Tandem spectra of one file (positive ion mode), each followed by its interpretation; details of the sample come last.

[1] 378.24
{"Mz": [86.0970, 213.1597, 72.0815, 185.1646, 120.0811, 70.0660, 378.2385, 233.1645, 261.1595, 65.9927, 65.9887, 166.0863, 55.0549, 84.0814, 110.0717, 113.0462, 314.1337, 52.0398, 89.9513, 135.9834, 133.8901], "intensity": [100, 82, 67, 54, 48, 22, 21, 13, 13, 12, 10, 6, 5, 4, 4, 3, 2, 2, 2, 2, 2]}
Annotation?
No annotation. Observed at 145 s.

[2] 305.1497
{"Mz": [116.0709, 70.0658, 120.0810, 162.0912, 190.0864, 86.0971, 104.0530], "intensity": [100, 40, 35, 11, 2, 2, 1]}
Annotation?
Unknown. Observed at 140 s.

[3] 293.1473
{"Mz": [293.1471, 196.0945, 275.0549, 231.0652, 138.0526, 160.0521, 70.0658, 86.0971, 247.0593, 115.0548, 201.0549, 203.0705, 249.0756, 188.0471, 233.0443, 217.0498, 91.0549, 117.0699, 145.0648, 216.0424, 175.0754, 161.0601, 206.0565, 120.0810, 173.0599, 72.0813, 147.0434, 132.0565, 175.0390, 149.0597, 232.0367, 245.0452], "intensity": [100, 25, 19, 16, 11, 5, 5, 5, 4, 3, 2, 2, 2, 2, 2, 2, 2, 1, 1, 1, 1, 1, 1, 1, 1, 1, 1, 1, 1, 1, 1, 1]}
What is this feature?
Unassigned. Observed at 133 s.

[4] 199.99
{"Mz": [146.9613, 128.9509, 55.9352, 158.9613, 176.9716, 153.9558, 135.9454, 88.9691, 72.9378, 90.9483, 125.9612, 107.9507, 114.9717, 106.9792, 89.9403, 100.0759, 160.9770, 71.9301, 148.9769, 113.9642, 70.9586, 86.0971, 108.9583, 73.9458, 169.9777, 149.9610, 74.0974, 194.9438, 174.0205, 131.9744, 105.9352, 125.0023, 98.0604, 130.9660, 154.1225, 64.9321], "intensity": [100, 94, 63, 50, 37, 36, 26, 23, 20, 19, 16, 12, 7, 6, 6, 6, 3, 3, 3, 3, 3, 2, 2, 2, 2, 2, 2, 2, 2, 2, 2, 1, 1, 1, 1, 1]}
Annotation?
Reads as inorganic or metal-containing ion. (p = 0.80). Observed at 139 s.

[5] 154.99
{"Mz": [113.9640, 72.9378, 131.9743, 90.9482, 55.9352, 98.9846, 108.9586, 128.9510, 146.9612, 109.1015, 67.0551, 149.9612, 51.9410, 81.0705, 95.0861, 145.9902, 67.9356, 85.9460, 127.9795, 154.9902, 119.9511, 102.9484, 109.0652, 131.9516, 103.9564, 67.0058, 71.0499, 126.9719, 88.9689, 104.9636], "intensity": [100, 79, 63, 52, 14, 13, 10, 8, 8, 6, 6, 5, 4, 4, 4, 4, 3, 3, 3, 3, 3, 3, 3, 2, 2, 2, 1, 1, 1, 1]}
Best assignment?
Reads as inorganic or metal-containing ion. (p = 0.80). Observed at 144 s.

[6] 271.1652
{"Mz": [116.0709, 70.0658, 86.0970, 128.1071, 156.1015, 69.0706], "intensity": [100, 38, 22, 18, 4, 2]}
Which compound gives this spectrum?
No annotation. Observed at 130 s.

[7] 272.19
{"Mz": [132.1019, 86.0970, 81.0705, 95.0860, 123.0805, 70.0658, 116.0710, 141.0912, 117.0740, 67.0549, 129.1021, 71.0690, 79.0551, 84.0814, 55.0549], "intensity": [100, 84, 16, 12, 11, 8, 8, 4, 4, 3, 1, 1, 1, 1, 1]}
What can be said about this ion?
Unknown. Observed at 137 s.

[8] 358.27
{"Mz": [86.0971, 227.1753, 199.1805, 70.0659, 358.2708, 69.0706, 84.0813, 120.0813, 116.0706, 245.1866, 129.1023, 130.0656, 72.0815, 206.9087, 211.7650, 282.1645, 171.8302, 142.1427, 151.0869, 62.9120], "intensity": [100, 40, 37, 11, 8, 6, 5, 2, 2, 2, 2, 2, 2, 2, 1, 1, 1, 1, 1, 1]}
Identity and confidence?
Unknown. Observed at 141 s.

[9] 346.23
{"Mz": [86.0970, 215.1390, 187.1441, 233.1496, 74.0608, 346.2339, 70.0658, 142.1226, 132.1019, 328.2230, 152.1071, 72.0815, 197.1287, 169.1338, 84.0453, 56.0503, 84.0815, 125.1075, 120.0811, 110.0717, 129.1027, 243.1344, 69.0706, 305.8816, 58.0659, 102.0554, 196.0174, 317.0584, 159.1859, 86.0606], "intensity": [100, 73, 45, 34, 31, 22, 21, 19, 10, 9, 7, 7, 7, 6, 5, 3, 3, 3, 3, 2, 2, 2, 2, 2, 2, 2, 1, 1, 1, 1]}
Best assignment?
No annotation. Observed at 132 s.

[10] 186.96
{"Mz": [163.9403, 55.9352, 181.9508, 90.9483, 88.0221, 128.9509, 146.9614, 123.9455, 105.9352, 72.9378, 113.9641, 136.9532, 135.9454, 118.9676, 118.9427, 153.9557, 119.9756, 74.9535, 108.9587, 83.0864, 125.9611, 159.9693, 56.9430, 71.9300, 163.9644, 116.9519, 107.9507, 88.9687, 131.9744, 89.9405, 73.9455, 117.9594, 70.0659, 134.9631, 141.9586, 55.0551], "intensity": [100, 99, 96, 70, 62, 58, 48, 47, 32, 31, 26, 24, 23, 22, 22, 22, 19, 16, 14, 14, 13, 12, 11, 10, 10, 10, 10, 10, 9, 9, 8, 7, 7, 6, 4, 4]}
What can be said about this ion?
Reads as inorganic or metal-containing ion. (p = 0.80). Observed at 143 s.

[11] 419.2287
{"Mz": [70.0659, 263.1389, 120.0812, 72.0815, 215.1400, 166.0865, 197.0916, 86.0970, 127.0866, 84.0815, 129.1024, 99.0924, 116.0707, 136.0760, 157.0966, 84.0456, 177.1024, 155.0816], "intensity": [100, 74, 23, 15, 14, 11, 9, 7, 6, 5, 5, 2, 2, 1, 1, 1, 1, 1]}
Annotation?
Unknown. Observed at 135 s.

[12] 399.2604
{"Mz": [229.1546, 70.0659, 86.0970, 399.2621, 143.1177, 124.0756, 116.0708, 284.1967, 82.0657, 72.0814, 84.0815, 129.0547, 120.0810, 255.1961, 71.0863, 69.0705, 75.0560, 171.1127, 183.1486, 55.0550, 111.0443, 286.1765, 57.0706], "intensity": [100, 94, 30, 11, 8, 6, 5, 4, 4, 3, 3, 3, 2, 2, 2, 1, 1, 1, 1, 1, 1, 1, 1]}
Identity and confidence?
Not annotated. Observed at 137 s.

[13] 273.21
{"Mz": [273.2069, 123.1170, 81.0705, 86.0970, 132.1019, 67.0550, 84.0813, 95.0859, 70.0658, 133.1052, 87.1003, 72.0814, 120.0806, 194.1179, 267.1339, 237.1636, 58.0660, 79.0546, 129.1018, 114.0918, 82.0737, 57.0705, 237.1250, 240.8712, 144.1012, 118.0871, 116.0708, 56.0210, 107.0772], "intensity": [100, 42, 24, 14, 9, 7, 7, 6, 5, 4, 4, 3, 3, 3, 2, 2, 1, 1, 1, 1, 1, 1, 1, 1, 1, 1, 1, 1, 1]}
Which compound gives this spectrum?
Not annotated. Observed at 137 s.

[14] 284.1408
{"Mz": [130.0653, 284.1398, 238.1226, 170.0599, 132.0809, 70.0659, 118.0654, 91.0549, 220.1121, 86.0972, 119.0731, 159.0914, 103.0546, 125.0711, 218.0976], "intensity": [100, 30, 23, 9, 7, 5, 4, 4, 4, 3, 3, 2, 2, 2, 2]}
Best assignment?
Not annotated. Observed at 136 s.

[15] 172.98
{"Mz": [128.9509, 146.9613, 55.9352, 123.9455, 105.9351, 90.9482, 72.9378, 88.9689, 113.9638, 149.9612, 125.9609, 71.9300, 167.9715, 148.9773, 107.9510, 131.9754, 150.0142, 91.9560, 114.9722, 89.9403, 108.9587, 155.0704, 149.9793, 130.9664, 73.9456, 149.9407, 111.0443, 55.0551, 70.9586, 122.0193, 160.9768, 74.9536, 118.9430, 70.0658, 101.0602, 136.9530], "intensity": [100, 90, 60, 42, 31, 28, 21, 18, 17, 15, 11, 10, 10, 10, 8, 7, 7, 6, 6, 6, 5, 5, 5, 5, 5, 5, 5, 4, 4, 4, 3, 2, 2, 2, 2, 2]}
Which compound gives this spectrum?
Reads as inorganic or metal-containing ion. (p = 0.80). Observed at 138 s.

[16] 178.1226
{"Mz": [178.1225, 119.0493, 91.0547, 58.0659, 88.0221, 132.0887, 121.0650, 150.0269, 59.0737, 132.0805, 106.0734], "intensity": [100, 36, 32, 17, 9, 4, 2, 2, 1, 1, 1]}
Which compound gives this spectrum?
Unassigned. Observed at 138 s.

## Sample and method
Mass spectrometer: Q Exactive Plus
Preparation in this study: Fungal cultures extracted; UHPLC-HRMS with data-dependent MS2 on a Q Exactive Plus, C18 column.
Method: UHPLC-HRMS ddMS2 C18 Q Exactive Plus
Run type: medium control
Title: environmental fungi dataset 01
Accession: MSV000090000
